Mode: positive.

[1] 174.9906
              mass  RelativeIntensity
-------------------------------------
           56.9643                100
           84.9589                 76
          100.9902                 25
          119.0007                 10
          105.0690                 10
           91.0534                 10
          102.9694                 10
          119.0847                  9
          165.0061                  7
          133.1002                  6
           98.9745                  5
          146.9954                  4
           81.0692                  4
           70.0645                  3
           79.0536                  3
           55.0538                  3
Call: Likely calcium adduct ion: CaC4H7O5+. A better scan would help confirm this. (p = 0.91). Retention 2.0 min.

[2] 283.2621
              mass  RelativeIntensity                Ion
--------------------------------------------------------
          268.9773                100
           57.0694                 62            C4H9+
           69.0693                 55            C5H9+
           81.0691                 37            C6H9+
           83.0848                 37           C6H11+
           55.0538                 33            C4H7+
           95.0847                 30           C7H11+
           97.1003                 25           C7H13+
           71.0850                 24           C5H11+
           98.9745                 21
          266.9978                 20
           93.0690                 18            C7H9+
           67.0536                 16            C5H7+
           85.1006                 16           C6H13+
          149.1313                 15          C11H17+
           97.0641                 15           C6H9O+
          283.2614                 15 C18H35O2+ (precursor)
          121.1001                 14           C9H13+
          109.1004                 14           C8H13+
          107.0847                 13           C8H11+
          135.1158                 12          C10H15+
          269.9778                 11
          135.0991                 11
          231.0385                 10
          123.1157                 10           C9H15+
           79.0536                 10            C6H7+
          158.9962                  9
          116.9851                  9
          162.9905                  9
          213.0283                  8
          111.0800                  8          C7H11O+
          134.0958                  7
           84.9590                  7
           89.0589                  7
           85.0644                  7           C5H9O+
          270.9573                  6
Call: Composition C18H35O2+; not identified further. Class: Fatty Acyls. (p = 1.00). Retention 2.0 min.

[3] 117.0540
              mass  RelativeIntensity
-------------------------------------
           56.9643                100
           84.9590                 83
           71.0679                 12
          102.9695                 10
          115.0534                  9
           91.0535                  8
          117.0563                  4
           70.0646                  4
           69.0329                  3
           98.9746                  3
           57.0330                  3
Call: Ion formula probably C5H9O3+. This spectrum alone may not be enough to confirm it. Some main peaks are unassigned, so the spectrum may be mixed. Retention 2.0 min.

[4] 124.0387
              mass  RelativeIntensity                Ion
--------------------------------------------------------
          124.0384                100 C6H6NO2+ (precursor)
           96.0436                 58          C5H6NO+
           80.0488                 40           C5H6N+
          112.0385                 33
           81.0522                 25
           78.0332                 10           C5H4N+
           68.0488                  9           C4H6N+
           53.0382                  9            C4H5+
           97.0470                  6
           96.0800                  4
          106.0034                  4
           79.0535                  4
           82.0645                  3
           87.9928                  3
           69.0441                  2
           51.0226                  2
           69.9824                  2
Call: C6H6NO2+; most likely C6H5NO2 as [M+H]+. No structure assigned. (p = 0.81). Retention 2.0 min.

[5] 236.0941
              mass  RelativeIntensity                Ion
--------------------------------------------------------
          190.0889                100       C8H16NO2S+
           96.0802                 30          C6H10N+
           97.0881                 12
          128.0700                  7 C6H10NO2+ (piece *CN1CCCC1C(=O)O)
          236.0942                  6 C9H18NO4S+ (precursor)
           70.0648                  5 C4H8N+ pyrrolinium (proline/pyrrolidine immonium)
          100.0752                  4         C5H10NO+
Call: Likely 1-(2-ethylsulfonylethyl)pyrrolidine-2-carboxylic acid, CCS(=O)(=O)CCN1CCCC1C(=O)O (C9H17NO4S, [M+H]+). Class: Carboxylic acids and derivatives. (p = 0.73). Retention 2.0 min.
Candidates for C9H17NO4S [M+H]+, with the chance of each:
  1-(2-ethylsulfonylethyl)pyrrolidine-2-carboxylic acid, CCS(=O)(=O)CCN1CCCC1C(=O)O 0.73
  not listed 0.27

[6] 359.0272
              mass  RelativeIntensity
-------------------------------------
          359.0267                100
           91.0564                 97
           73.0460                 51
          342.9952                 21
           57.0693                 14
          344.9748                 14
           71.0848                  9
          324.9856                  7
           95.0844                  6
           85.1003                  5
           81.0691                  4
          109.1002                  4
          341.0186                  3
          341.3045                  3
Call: Small ions: 95.0844 C7H11+, 85.1003 C6H13+, 71.0848 C5H11+, 57.0693 C4H9+. Retention 2.0 min.

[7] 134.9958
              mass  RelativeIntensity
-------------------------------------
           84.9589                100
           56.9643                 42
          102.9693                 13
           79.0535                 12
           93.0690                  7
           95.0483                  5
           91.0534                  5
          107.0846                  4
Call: Likely calcium adduct ion: CaC2H7O4+. (p = 0.78). Retention 2.0 min.

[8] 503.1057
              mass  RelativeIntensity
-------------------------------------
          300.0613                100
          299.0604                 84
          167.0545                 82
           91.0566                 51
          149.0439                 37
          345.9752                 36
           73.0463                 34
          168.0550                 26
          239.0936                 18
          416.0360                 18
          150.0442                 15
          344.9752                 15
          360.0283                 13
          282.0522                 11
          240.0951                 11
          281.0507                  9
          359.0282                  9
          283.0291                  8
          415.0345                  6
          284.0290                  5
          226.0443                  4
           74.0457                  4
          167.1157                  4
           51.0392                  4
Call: Reads as siloxane background ion. (p = 0.95). Retention 2.0 min.

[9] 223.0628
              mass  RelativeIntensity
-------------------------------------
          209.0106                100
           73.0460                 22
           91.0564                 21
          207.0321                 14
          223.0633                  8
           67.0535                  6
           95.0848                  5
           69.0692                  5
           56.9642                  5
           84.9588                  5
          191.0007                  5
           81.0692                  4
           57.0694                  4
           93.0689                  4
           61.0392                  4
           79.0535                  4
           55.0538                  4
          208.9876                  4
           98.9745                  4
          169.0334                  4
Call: Small ions: 95.0848 C7H11+, 67.0535 C5H7+. Retention 2.1 min.

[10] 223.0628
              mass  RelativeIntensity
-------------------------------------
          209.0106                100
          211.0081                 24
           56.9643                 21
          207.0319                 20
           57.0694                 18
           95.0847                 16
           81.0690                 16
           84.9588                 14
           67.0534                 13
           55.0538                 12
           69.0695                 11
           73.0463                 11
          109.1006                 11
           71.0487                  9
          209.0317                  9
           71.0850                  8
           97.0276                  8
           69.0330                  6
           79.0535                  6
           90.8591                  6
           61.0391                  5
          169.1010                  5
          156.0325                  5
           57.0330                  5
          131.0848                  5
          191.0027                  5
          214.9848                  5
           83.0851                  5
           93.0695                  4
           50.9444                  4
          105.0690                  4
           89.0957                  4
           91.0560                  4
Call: Small ions: 95.0847 C7H11+, 81.0690 C6H9+, 79.0535 C6H7+, 71.0850 C5H11+, 71.0487 C4H7O+, 69.0695 C5H9+, 69.0330 C4H5O+, 67.0534 C5H7+, 57.0694 C4H9+, 57.0330 C3H5O+, 55.0538 C4H7+. Retention 2.1 min.

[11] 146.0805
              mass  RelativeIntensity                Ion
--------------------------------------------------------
          118.0643                100
          100.0749                 84         C5H10NO+
           82.0644                 59           C5H8N+
          100.0208                 51
           91.0534                 51
           58.9945                 43
           56.9643                 41
          100.0466                 40
          146.0802                 39 C6H12NO3+ (precursor)
           81.0328                 38           C5H5O+
          128.0697                 34        C6H10NO2+
           83.0485                 32           C5H7O+
           56.0490                 31           C3H6N+
           55.0538                 28            C4H7+
           84.9588                 26
           86.0594                 26          C4H8NO+
          100.1114                 25
          110.0593                 24          C6H8NO+
           84.0438                 24          C4H6NO+
           70.0646                 21           C4H8N+
          117.0565                 20
           71.0485                 20           C4H7O+
           58.0647                 20           C3H8N+
           80.0487                 17           C5H6N+
           72.0438                 17          C3H6NO+
           72.0802                 17          C4H10N+
          111.0430                 15          C6H7O2+
           84.0155                 15
           85.9624                 15
           57.0331                 15           C3H5O+
           54.0416                 14
          128.0492                 13
           72.0523                 13
           53.0384                 12            C4H5+
           98.0594                 12          C5H8NO+
           55.0174                 11           C3H3O+
Call: Composition C6H12NO3+; not identified further. A better scan would help confirm this. (p = 0.97). Retention 2.1 min.

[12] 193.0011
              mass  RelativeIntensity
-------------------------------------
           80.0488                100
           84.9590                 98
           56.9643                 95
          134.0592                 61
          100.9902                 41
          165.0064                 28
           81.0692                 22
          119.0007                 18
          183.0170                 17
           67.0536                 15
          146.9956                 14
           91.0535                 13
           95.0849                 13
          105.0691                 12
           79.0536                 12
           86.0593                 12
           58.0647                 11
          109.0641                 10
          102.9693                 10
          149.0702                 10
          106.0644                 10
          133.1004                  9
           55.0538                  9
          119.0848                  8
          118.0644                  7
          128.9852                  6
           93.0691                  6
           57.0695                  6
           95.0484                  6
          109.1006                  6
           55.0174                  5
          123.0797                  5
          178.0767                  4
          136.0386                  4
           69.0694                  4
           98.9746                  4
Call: Likely calcium adduct ion: CaC4H9O6+. (p = 0.77). Retention 2.1 min.

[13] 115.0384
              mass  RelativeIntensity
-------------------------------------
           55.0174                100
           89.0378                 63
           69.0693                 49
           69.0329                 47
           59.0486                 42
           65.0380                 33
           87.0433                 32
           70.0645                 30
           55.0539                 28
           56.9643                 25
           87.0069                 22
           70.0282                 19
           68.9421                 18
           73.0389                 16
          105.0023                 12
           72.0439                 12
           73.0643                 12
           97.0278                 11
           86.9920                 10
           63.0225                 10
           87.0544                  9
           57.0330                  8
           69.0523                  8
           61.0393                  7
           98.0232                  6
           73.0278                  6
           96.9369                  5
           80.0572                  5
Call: Precursor loses CO to 87.0433, C2H4 to 87.0069, CH2O2 to 69.0329, C2H4O2 to 55.0174. Small ions: 97.0278 C5H5O2+, 87.0433 C4H7O2+, 87.0069 C3H3O3+, 73.0389 C2H5N2O+, 73.0278 C3H5O2+, 70.0282 C3H4NO+, 69.0329 C4H5O+, 65.0380 C5H5+, 63.0225 C5H3+, 59.0486 C3H7O+, 57.0330 C3H5O+, 55.0539 C4H7+, 55.0174 C3H3O+. Retention 2.1 min.

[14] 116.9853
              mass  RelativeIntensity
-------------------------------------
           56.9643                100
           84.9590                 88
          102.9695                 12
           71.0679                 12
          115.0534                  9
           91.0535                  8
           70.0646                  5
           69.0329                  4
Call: Reads as inorganic or metal-containing ion. (p = 0.80). Retention 2.1 min.

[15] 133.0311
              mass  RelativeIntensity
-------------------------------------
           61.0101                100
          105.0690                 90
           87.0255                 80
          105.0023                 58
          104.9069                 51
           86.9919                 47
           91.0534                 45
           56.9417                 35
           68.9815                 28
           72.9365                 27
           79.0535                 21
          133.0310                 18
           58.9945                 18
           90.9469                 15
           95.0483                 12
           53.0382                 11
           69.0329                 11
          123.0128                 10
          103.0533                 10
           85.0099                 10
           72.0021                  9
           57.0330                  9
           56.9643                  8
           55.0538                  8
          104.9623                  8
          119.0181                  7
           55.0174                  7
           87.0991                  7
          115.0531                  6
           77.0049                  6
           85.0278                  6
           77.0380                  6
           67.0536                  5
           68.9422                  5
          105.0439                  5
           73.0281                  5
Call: Ion formula probably C5H9O2S+. A better scan would help confirm this. Some main peaks are unassigned, so the spectrum may be mixed. Retention 2.1 min.

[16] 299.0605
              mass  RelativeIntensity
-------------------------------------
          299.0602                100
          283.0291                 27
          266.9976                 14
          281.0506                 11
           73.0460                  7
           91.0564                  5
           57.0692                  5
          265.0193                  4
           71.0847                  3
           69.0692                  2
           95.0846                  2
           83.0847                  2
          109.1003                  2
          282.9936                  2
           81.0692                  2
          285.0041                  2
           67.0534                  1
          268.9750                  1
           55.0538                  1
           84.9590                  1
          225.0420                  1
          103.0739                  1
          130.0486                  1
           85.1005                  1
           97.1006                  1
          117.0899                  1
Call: Small ions: 95.0846 C7H11+, 83.0847 C6H11+, 81.0692 C6H9+, 71.0847 C5H11+, 69.0692 C5H9+, 67.0534 C5H7+, 57.0692 C4H9+, 55.0538 C4H7+. Retention 2.1 min.

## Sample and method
Sample origin: Homo sapiens
MS platform: Orbitrap Fusion Lumos
Preparation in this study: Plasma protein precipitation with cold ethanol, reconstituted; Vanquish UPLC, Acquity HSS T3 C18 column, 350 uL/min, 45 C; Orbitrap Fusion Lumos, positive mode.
Sample metadata: group: suite 3 material B; material: plasma (NIST RM 8231 suite); extract: cold ethanol protein precipitation; method: C18 HSS T3, positive mode
Data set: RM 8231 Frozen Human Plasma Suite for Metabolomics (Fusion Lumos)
